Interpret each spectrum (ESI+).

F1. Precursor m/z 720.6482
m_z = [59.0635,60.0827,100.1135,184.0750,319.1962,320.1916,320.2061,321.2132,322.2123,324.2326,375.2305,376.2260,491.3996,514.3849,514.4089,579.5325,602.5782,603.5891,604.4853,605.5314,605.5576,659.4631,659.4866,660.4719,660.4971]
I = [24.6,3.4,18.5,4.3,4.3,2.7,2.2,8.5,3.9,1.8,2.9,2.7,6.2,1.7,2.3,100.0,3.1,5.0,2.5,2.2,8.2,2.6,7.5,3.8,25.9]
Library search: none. Ranked ion formulas (unconfirmed): C45H86NO5+ (score 0.42, explains 42%). Eluted at 485 s.

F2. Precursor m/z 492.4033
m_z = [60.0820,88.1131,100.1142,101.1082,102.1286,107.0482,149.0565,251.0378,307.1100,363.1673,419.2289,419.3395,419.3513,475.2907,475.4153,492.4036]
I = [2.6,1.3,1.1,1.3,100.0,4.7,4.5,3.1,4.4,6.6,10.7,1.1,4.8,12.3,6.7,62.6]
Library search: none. Ranked ion formulas (unconfirmed): C30H54NO4+ (score 0.45, explains 48%). By mass alone: 102.1286 C6H16N+. Eluted at 491 s.

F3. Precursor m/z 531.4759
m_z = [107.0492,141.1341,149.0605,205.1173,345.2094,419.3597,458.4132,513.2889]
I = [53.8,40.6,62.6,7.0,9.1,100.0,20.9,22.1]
Ion formula probably C35H63O3+. Eluted at 492 s.

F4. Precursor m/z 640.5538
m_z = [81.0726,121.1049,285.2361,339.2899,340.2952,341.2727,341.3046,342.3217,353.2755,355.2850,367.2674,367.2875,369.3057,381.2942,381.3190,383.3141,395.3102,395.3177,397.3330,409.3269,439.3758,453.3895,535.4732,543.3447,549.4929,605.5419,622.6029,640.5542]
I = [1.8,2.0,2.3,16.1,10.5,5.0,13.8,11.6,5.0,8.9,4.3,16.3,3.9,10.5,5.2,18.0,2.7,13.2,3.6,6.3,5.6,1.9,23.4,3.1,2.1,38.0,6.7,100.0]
Ion formula probably C38H74NO6+. Eluted at 493 s.
Peak assignments: 640.5542: precursor | 605.5419: C38H71NO4+• | 535.4732: C34H63O4+ | 439.3758: C27H51O4+ | 397.3330: C24H45O4+ | 395.3177: C24H43O4+ | 383.3141: C23H43O4+ | 355.2850: C21H39O4+ | 341.3046: C21H41O3+ | 341.2727: C23H35NO+• | 339.2899: C21H39O3+

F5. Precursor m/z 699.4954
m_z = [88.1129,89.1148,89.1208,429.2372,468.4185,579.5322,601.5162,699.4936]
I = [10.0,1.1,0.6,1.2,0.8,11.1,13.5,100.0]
Ion formula probably C39H72O8P+. Eluted at 495 s.
Peak assignments: 699.4936: precursor | 601.5162: C39H69O4+ loss of H3PO4 | 579.5322: C37H71O4+

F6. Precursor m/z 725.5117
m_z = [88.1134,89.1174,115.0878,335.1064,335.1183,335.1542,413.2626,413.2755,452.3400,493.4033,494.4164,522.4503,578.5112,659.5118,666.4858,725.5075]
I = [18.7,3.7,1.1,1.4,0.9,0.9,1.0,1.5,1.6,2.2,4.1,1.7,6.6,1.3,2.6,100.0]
Ion formula probably C43H74KO6+. This ion alone may not settle the call. Eluted at 498 s.

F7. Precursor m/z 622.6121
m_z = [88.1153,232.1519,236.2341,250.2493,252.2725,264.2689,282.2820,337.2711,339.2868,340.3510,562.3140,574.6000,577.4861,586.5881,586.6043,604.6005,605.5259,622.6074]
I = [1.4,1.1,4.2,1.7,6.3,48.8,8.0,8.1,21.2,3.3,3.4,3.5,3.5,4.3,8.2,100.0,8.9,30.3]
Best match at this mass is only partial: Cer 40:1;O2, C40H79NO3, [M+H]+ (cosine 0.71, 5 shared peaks). Ranked ion formulas (unconfirmed): C40H80NO3+ (score 0.93, explains 34%). Top candidate: [M+H]+ of C40H79NO3. Under C40H80NO3+: fragment formulas: 604.6005 C40H78NO2+, 264.2689 C18H34N+. Eluted at 500 s.

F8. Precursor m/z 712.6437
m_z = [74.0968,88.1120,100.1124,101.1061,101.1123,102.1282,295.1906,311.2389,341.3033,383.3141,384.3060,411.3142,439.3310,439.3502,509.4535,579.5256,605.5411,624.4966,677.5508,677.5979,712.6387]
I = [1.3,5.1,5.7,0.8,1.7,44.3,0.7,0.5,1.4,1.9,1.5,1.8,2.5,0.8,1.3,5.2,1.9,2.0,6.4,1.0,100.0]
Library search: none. Ranked ion formulas (unconfirmed): C43H86NO6+ (score 0.73, explains 63%). By mass alone: 102.1282 C6H16N+, 100.1124 C6H14N+, 88.1120 C5H14N+. Eluted at 500 s.

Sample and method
Organism or sample type: Homo sapiens
Run details: material: subcutaneous adipose tissue; treatment: before acute exercise; method: QTOF positive mode
Title: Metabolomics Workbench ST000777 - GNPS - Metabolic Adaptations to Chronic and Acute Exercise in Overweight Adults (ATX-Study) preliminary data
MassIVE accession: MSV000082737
